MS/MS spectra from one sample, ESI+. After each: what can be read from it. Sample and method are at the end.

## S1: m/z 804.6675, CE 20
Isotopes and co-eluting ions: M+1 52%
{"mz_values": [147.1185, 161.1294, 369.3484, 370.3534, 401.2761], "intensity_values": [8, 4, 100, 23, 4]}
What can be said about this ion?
Likely BBGL-I, CCCCCCCCCCCCCCCC(=O)OCC1OC(OC2CCC3(C)C(=CCC4C3CCC3(C)C(C(C)CCCC(C)C)CCC43)C2)C(O)C(O)C1O or a close isomer (C49H86O7, [M+NH4]+). Observed at 352 s.
Peaks:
- 369.3484 C27H45+
Possible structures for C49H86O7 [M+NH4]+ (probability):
- CCCCCCCCCCCCCCCC(=O)OC1(C2CCC3(C)C(=CCC4C3CCC3(C)C(C(C)CCCC(C)C)CCC43)C2)OC(CO)C(O)C(O)C1O (13%)
- BBGL-I, CCCCCCCCCCCCCCCC(=O)OCC1OC(OC2CCC3(C)C(=CCC4C3CCC3(C)C(C(C)CCCC(C)C)CCC43)C2)C(O)C(O)C1O (8%)
- CCCCCCCCCCCCCCCC(=O)OC1C(OC2CCC3(C)C(=CCC4C3CCC3(C)C(C(C)CCCC(C)C)CCC43)C2)OC(CO)C(O)C1O (4%)
- something else (75%)

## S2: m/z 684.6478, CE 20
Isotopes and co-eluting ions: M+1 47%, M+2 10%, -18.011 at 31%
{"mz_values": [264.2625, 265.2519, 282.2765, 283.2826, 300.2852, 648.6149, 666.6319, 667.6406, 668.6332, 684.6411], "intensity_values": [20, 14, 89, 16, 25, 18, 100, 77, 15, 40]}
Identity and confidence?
The ion is C42H86NO5+. A better scan would help confirm this. Observed at 352 s.

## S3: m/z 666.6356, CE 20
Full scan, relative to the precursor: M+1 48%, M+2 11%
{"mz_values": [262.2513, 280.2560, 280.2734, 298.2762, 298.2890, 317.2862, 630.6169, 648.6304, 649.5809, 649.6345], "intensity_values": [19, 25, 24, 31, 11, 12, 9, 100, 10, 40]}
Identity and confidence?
C42H84NO4+; most likely C42H83NO4 as [M+H]+. No structure assigned. Observed at 353 s.
Peaks:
- 262.2513 C18H32N+
- 298.2762 C18H36NO2+
- 317.2862 C22H37O+
- 630.6169 C42H80NO2+ loss of 2 H2O
- 648.6304 C42H82NO3+ loss of H2O

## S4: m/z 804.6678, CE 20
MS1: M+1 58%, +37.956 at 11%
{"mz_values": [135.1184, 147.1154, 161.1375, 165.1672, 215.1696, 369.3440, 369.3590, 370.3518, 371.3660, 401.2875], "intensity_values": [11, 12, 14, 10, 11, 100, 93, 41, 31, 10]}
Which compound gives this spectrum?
Ion formula probably C49H90NO7+. Much of the strong signal is not assigned to this ion. Observed at 353 s.

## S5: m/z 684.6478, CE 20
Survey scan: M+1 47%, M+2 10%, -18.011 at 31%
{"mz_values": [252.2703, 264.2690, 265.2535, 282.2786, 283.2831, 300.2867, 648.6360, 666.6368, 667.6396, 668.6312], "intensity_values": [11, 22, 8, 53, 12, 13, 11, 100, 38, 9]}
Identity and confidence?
Tentatively the lipid Cer 42:0;O4 (C42H85NO5, [M+H]+). Observed at 353 s.
Peaks:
- 252.2703 C17H34N+
- 264.2690 C18H34N+
- 265.2535 C18H33O+
- 282.2786 C18H36NO+
- 666.6368 C42H84NO4+ loss of H2O

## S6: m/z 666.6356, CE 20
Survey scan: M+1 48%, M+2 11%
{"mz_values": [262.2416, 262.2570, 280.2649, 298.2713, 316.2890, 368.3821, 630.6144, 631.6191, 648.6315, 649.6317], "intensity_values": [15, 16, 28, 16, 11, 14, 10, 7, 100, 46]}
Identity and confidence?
Tentatively the lipid Cer 42:1;O3 (C42H83NO4, [M+H]+). Observed at 354 s.
Peaks:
- 280.2649 C18H34NO+
- 630.6144 C42H80NO2+ loss of 2 H2O
- 648.6315 C42H82NO3+ loss of H2O

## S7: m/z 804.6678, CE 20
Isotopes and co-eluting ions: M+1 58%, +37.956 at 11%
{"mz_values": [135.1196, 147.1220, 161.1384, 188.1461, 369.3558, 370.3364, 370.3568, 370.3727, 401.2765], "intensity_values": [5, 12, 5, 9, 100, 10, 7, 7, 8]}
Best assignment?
The ion is C49H90NO7+. Much of the strong signal is not assigned to this ion. Observed at 354 s.

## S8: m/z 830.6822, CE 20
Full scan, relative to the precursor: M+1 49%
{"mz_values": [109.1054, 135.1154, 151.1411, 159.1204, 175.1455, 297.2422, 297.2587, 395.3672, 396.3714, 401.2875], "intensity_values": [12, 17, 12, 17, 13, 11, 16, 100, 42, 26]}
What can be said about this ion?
C51H92NO7+; most likely C51H88O7 as [M+NH4]+. No structure assigned. Observed at 354 s.
Peaks:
- 297.2422 C18H33O3+
- 297.2587 C22H33+
- 395.3672 C29H47+
- 401.2875 C22H41O6+
Possible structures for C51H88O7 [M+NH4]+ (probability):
- 16:0-Glc-Stigmasterol, CCCCCCCCCCCCCCCC(=O)OCC1OC(OC2CCC3(C)C(=CCC4C3CCC3(C)C(C(C)C=CC(CC)C(C)C)CCC43)C2)C(O)C(O)C1O (30%)
- Isofucosterol 3-O-[6-O-Hexadecanoyl-b-glucopyranoside], CC=C(CCC(C)C1CCC2C3CC=C4CC(OC5OC(COC(=O)CCCCCCCCCCCCCCC)C(O)C(O)C5O)CCC4(C)C3CCC12C)C(C)C (12%)
- C=C(C)C(CC)CCC(C)C1CCC2C3CC=C4CC(OC5OC(COC(=O)CCCCCCCCCCCCCCC)C(O)C(O)C5O)CCC4(C)C3CCC12C (10%)
- cholesteryl 6-O-oleoyl-glucoside, CCCCCCCCC=CCCCCCCCC(=O)OCC1OC(OC2CCC3(C)C(=CCC4C3CCC3(C)C(C(C)CCCC(C)C)CCC43)C2)C(O)C(O)C1O (7%)
- something else (41%)

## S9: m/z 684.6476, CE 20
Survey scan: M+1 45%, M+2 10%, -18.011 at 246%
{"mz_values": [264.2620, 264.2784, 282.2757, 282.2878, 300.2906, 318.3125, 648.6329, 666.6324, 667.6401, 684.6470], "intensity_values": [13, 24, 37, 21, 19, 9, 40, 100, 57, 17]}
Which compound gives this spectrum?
Ion formula probably C42H86NO5+. A better scan would help confirm this. Observed at 355 s.

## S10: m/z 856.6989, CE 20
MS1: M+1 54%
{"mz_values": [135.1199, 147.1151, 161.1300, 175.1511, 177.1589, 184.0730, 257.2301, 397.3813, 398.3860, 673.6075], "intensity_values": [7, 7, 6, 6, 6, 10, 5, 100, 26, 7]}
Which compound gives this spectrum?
[M+NH4]+ of C53H90O7; a weak lead is CCCCCCC=CCC=CCCCCCCCC(=O)OCC1OC(OC2CCC3(C)C(=CCC4C3CCC3(C)C(C(C)CCC(C)C(C)C)CCC43)C2)C(O)C(O)C1O or something close to it. Likely class: Steroids and steroid derivatives. Observed at 355 s.
Peaks:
- 397.3813 C29H49+
- 673.6075 C44H81O4+
Possible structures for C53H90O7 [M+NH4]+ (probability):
- CCCCCCC=CCC=CCCCCCCC(=O)OCC1OC(OC2CCC3(C)C(=CCC4C3CCC3(C)C(C(C)CCC(CC)C(C)C)CCC43)C2)C(O)C(O)C1O (27%)
- CCCCCC=CCC=CCCCCCCCC(=O)OC1C(O)C(CO)OC(OC2CCC3(C)C(=CCC4C3CCC3(C)C(C(C)CCC(CC)C(C)C)CCC43)C2)C1O (13%)
- CCCCCCC=CCC=CCCCCCCCC(=O)OCC1OC(OC2CCC3(C)C(=CCC4C3CCC3(C)C(C(C)CCC(C)C(C)C)CCC43)C2)C(O)C(O)C1O (5%)
- something else (55%)

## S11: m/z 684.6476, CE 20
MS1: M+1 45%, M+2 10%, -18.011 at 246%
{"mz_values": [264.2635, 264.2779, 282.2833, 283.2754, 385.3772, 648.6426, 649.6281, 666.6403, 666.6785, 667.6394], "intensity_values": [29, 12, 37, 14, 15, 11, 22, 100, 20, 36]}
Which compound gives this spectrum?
Tentatively the lipid Cer 42:0;O4 (C42H85NO5, [M+H]+). Much of the strong signal is not assigned to this ion. Observed at 355 s.

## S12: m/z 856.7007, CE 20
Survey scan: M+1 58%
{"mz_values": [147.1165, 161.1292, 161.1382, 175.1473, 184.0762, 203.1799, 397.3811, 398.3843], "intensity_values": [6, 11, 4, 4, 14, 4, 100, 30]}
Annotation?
[M+NH4]+ of C53H90O7; a weak lead is CCCCCCC=CCC=CCCCCCCCC(=O)OCC1OC(OC2CCC3(C)C(=CCC4C3CCC3(C)C(C(C)CCC(C)C(C)C)CCC43)C2)C(O)C(O)C1O or something close to it. Observed at 356 s.
Peaks:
- 147.1165 C11H15+
- 175.1473 C13H19+
- 184.0762 C12H10NO+
- 203.1799 C15H23+
- 397.3811 C29H49+
Possible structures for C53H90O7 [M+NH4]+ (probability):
- CCCCCCC=CCC=CCCCCCCC(=O)OCC1OC(OC2CCC3(C)C(=CCC4C3CCC3(C)C(C(C)CCC(CC)C(C)C)CCC43)C2)C(O)C(O)C1O (27%)
- CCCCCC=CCC=CCCCCCCCC(=O)OC1C(O)C(CO)OC(OC2CCC3(C)C(=CCC4C3CCC3(C)C(C(C)CCC(CC)C(C)C)CCC43)C2)C1O (13%)
- CCCCCCC=CCC=CCCCCCCCC(=O)OCC1OC(OC2CCC3(C)C(=CCC4C3CCC3(C)C(C(C)CCC(C)C(C)C)CCC43)C2)C(O)C(O)C1O (5%)
- something else (55%)

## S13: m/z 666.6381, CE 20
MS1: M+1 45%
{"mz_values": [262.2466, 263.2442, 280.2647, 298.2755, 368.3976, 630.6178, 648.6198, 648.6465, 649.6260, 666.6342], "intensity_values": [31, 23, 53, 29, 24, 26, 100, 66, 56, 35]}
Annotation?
The ion is C42H84NO4+. Observed at 356 s.

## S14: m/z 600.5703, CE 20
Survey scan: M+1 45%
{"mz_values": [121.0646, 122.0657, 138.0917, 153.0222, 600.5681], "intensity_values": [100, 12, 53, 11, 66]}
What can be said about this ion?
[M+H]+ of C40H73NO2; a weak lead is N-[2-(4-hydroxyphenyl)ethyl]dotriacontanamide, CCCCCCCCCCCCCCCCCCCCCCCCCCCCCCCC(=O)NCCc1ccc(O)cc1 or something close to it. Observed at 357 s.
Peaks:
- 121.0646 C8H9O+
- 138.0917 C8H12NO+
- 600.5681 C40H74NO2+ (precursor)
Possible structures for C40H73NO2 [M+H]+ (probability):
- N-[2-(4-hydroxyphenyl)ethyl]dotriacontanamide, CCCCCCCCCCCCCCCCCCCCCCCCCCCCCCCC(=O)NCCc1ccc(O)cc1 (68%)
- something else (32%)

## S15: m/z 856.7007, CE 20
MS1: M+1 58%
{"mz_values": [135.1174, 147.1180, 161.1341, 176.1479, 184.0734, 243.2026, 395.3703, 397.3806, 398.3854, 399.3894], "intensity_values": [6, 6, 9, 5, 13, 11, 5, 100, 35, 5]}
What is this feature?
[M+NH4]+ of C53H90O7; a weak lead is CCCCCCC=CCC=CCCCCCCCC(=O)OCC1OC(OC2CCC3(C)C(=CCC4C3CCC3(C)C(C(C)CCC(C)C(C)C)CCC43)C2)C(O)C(O)C1O or something close to it. Observed at 357 s.
Peaks:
- 135.1174 C10H15+
- 147.1180 C11H15+
- 395.3703 C29H47+
- 397.3806 C29H49+
Possible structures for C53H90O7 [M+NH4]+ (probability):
- CCCCCCC=CCC=CCCCCCCC(=O)OCC1OC(OC2CCC3(C)C(=CCC4C3CCC3(C)C(C(C)CCC(CC)C(C)C)CCC43)C2)C(O)C(O)C1O (27%)
- CCCCCC=CCC=CCCCCCCCC(=O)OC1C(O)C(CO)OC(OC2CCC3(C)C(=CCC4C3CCC3(C)C(C(C)CCC(CC)C(C)C)CCC43)C2)C1O (13%)
- CCCCCCC=CCC=CCCCCCCCC(=O)OCC1OC(OC2CCC3(C)C(=CCC4C3CCC3(C)C(C(C)CCC(C)C(C)C)CCC43)C2)C(O)C(O)C1O (5%)
- something else (55%)

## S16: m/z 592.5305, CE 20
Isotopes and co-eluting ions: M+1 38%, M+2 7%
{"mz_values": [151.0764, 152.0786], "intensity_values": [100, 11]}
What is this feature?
Ion formula probably C37H70NO4+. Likely class: Phenols. Observed at 357 s.
Peaks:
- 151.0764 C9H11O2+
Possible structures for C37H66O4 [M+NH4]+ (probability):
- 2-(4-hydroxy-3-methoxyphenyl)ethyl octacosanoate, CCCCCCCCCCCCCCCCCCCCCCCCCCCC(=O)OCCc1ccc(O)c(OC)c1 (13%)
- something else (87%)

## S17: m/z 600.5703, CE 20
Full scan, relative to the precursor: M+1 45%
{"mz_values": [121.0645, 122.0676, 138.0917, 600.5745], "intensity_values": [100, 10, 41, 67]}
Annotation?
[M+H]+ of C40H73NO2; a weak lead is N-[2-(4-hydroxyphenyl)ethyl]dotriacontanamide, CCCCCCCCCCCCCCCCCCCCCCCCCCCCCCCC(=O)NCCc1ccc(O)cc1 or something close to it. Observed at 357 s.
Peaks:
- 121.0645 C8H9O+
- 138.0917 C8H12NO+
- 600.5745 C40H74NO2+ (precursor)
Possible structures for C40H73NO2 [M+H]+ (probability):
- N-[2-(4-hydroxyphenyl)ethyl]dotriacontanamide, CCCCCCCCCCCCCCCCCCCCCCCCCCCCCCCC(=O)NCCc1ccc(O)cc1 (69%)
- something else (31%)

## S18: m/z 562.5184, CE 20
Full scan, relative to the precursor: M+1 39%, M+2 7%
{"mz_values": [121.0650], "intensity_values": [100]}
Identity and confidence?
C36H68NO3+; most likely C36H64O3 as [M+NH4]+. No structure assigned. Observed at 358 s.
Peaks:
- 121.0650 C8H9O+
Possible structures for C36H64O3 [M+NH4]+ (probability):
- Bongardol, CCCCCCCCCCCCCCCCCCCCCCCCCCCC(=O)OCCc1ccc(O)cc1 (41%)
- something else (59%)

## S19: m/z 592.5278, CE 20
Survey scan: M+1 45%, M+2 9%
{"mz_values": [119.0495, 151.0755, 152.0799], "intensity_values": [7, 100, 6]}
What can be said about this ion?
Ion formula probably C37H70NO4+. Observed at 358 s.
Peaks:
- 119.0495 C8H7O+
- 151.0755 C9H11O2+
Possible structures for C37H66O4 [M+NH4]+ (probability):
- 2-(4-hydroxy-3-methoxyphenyl)ethyl octacosanoate, CCCCCCCCCCCCCCCCCCCCCCCCCCCC(=O)OCCc1ccc(O)c(OC)c1 (13%)
- something else (87%)

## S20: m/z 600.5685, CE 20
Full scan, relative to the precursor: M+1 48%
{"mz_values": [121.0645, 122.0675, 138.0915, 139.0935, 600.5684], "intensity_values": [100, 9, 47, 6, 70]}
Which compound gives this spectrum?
[M+H]+ of C40H73NO2; a weak lead is N-[2-(4-hydroxyphenyl)ethyl]dotriacontanamide, CCCCCCCCCCCCCCCCCCCCCCCCCCCCCCCC(=O)NCCc1ccc(O)cc1 or something close to it. Observed at 359 s.
Peaks:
- 121.0645 C8H9O+
- 138.0915 C8H12NO+
- 600.5684 C40H74NO2+ (precursor)
Possible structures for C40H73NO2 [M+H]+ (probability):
- N-[2-(4-hydroxyphenyl)ethyl]dotriacontanamide, CCCCCCCCCCCCCCCCCCCCCCCCCCCCCCCC(=O)NCCc1ccc(O)cc1 (69%)
- something else (31%)

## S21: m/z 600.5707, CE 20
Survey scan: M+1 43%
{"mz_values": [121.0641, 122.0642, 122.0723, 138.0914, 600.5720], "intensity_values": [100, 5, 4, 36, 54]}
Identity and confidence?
[M+H]+ of C40H73NO2; a weak lead is N-[2-(4-hydroxyphenyl)ethyl]dotriacontanamide, CCCCCCCCCCCCCCCCCCCCCCCCCCCCCCCC(=O)NCCc1ccc(O)cc1 or something close to it. Likely class: Phenols. Observed at 360 s.
Peaks:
- 121.0641 C8H9O+
- 138.0914 C8H12NO+
- 600.5720 C40H74NO2+ (precursor)
Possible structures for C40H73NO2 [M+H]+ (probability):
- N-[2-(4-hydroxyphenyl)ethyl]dotriacontanamide, CCCCCCCCCCCCCCCCCCCCCCCCCCCCCCCC(=O)NCCc1ccc(O)cc1 (69%)
- something else (31%)

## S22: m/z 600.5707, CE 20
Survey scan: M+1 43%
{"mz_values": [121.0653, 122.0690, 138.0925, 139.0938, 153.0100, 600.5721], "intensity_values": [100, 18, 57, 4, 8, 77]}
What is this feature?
[M+H]+ of C40H73NO2; a weak lead is N-[2-(4-hydroxyphenyl)ethyl]dotriacontanamide, CCCCCCCCCCCCCCCCCCCCCCCCCCCCCCCC(=O)NCCc1ccc(O)cc1 or something close to it. Observed at 361 s.
Peaks:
- 121.0653 C8H9O+
- 138.0925 C8H12NO+
- 600.5721 C40H74NO2+ (precursor)
Possible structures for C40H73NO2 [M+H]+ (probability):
- N-[2-(4-hydroxyphenyl)ethyl]dotriacontanamide, CCCCCCCCCCCCCCCCCCCCCCCCCCCCCCCC(=O)NCCc1ccc(O)cc1 (68%)
- something else (32%)

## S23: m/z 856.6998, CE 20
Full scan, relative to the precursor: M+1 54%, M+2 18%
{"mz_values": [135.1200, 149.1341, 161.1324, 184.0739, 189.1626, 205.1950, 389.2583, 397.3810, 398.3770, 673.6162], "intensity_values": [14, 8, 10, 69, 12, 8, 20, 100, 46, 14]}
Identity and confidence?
Low-mass fragments fit 161.1324 C12H17+. Observed at 361 s.

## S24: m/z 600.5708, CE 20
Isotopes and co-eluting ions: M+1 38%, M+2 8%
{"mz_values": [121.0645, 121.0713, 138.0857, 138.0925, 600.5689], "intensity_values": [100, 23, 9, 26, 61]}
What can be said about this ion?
Likely N-[2-(4-hydroxyphenyl)ethyl]dotriacontanamide, CCCCCCCCCCCCCCCCCCCCCCCCCCCCCCCC(=O)NCCc1ccc(O)cc1 or a close isomer (C40H73NO2, [M+H]+). Observed at 362 s.
Peaks:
- 121.0645 C8H9O+
- 138.0925 C8H12NO+
- 600.5689 C40H74NO2+ (precursor)
Possible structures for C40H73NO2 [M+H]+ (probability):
- N-[2-(4-hydroxyphenyl)ethyl]dotriacontanamide, CCCCCCCCCCCCCCCCCCCCCCCCCCCCCCCC(=O)NCCc1ccc(O)cc1 (73%)
- something else (27%)

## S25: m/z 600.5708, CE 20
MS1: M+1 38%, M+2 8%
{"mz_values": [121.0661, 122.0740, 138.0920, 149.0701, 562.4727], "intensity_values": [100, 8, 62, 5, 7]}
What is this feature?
[M+H]+ of C40H73NO2; a weak lead is N-[2-(4-hydroxyphenyl)ethyl]dotriacontanamide, CCCCCCCCCCCCCCCCCCCCCCCCCCCCCCCC(=O)NCCc1ccc(O)cc1 or something close to it. Observed at 363 s.
Peaks:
- 121.0661 C8H9O+
- 138.0920 C8H12NO+
Possible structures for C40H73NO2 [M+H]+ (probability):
- N-[2-(4-hydroxyphenyl)ethyl]dotriacontanamide, CCCCCCCCCCCCCCCCCCCCCCCCCCCCCCCC(=O)NCCc1ccc(O)cc1 (67%)
- something else (33%)

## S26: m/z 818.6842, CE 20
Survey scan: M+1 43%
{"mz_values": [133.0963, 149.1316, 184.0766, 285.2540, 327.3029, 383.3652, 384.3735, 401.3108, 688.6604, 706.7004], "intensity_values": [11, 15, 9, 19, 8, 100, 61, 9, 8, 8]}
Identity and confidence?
Likely CCCCCCCCCCCCCCCC(=O)OCC1OC(OC2CCC3(C)C(=CCC4C3CCC3(C)C(C(C)CCC(C)C(C)C)CCC43)C2)C(O)C(O)C1O or a close isomer (C50H88O7, [M+NH4]+). Observed at 363 s.
Peaks:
- 149.1316 C11H17+
- 184.0766 C12H10NO+
- 327.3029 C24H39+
- 383.3652 C28H47+
- 688.6604 C45H86NO3+
Possible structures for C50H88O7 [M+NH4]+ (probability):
- CCCCCCCCCCCCCCCC(=O)OCC1OC(OC2CCC3(C)C(=CCC4C3CCC3(C)C(C(C)CCC(C)C(C)C)CCC43)C2)C(O)C(O)C1O (32%)
- something else (68%)

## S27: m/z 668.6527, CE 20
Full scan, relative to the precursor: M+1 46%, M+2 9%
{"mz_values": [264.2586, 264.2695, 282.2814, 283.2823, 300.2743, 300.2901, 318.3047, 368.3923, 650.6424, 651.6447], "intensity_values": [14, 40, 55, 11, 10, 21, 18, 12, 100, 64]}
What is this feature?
C42H86NO4+; most likely C42H85NO4 as [M+H]+. No structure assigned. A better scan would help confirm this. Observed at 365 s.
Peaks:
- 264.2695 C18H34N+
- 282.2814 C18H36NO+
- 300.2901 C18H38NO2+
- 650.6424 C42H84NO3+ loss of H2O

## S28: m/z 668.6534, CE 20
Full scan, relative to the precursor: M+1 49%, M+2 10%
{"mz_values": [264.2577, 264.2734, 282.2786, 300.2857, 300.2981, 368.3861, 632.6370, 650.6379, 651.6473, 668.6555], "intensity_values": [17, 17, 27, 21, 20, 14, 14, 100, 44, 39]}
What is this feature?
The ion is C42H86NO4+. A better scan would help confirm this. Observed at 367 s.

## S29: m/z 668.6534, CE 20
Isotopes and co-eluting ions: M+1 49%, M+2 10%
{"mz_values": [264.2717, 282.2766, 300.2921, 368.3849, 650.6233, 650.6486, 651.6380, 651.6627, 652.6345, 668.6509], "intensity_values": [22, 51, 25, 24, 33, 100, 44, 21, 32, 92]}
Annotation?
C42H86NO4+; most likely C42H85NO4 as [M+H]+. No structure assigned. A better scan would help confirm this. Observed at 368 s.
Peaks:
- 300.2921 C18H38NO2+
- 650.6486 C42H84NO3+ loss of H2O
- 668.6509 C42H86NO4+ (precursor)

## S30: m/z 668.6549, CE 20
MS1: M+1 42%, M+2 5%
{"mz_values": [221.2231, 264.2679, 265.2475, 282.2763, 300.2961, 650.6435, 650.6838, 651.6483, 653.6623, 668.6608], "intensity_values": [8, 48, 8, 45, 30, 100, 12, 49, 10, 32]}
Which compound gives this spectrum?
C42H86NO4+; most likely C42H85NO4 as [M+H]+. No structure assigned. A better scan would help confirm this. Observed at 369 s.
Peaks:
- 264.2679 C18H34N+
- 650.6435 C42H84NO3+ loss of H2O
- 668.6608 C42H86NO4+ (precursor)

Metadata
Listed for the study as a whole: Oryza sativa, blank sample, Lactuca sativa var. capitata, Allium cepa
MS platform: Waters Xevo G2 Q-Tof
Run details: tissue: leaf, stem; cultivar: Aichiwase white; organism: Allium cepa
Title: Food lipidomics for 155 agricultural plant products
